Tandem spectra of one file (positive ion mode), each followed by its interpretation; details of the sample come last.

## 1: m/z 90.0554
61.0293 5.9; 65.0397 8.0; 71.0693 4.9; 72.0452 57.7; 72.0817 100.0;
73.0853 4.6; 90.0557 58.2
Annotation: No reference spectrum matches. No confident formula. Low-mass fragments fit 72.0452 C3H6NO+, 61.0293 C2H5O2+. RT 658 s.

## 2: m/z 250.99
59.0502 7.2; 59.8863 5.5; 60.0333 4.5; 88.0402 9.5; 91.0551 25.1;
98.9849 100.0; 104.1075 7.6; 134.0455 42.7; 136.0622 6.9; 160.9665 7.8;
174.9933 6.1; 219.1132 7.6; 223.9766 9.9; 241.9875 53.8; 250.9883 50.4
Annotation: Likely inorganic or metal-containing ion. Confidence 0.80. RT 663 s.

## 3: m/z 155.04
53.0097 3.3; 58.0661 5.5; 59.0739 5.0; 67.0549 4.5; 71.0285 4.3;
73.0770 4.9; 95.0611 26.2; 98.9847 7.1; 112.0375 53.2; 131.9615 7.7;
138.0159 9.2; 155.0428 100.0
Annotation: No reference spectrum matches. No confident formula. Low-mass fragments fit 95.0611 C5H7N2+. RT 664 s.

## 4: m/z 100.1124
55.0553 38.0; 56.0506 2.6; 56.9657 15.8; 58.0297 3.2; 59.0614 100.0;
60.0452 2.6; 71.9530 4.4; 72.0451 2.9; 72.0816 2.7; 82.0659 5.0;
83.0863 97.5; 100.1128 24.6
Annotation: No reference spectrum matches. No confident formula. Low-mass fragments fit 83.0863 C6H11+, 55.0553 C4H7+. RT 658 s.

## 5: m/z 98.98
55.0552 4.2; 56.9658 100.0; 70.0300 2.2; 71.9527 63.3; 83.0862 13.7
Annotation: Likely inorganic or metal-containing ion. Confidence 0.80. RT 659 s.

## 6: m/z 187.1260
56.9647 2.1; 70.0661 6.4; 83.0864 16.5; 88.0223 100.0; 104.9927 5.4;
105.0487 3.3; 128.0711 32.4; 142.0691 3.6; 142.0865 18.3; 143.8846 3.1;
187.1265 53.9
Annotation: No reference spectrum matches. No confident formula. Low-mass fragments fit 83.0864 C6H11+, 70.0661 C4H8N+. RT 661 s.

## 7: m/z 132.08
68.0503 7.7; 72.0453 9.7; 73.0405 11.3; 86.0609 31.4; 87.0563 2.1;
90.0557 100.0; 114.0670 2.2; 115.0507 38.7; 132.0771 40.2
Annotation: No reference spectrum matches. No confident formula. Low-mass fragments fit 68.0503 C4H6N+. RT 661 s.

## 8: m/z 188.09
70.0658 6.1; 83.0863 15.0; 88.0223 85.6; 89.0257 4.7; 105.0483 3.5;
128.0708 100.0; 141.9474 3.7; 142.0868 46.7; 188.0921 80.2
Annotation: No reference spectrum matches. No confident formula. RT 663 s.

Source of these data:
Organism or sample type: Mesorhizobium_sp
Instrument: Q Exactive
Study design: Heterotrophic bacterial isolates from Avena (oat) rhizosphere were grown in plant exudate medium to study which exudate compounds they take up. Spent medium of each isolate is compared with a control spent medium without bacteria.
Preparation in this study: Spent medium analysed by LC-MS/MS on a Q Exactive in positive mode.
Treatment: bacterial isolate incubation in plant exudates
Strain: URHA0056
Method: Q Exactive, positive mode, LC-MS/MS
Material: spent medium
Data set: Avena isolates exudates uptake
Tags: Avena, isolates, exudates, uptake
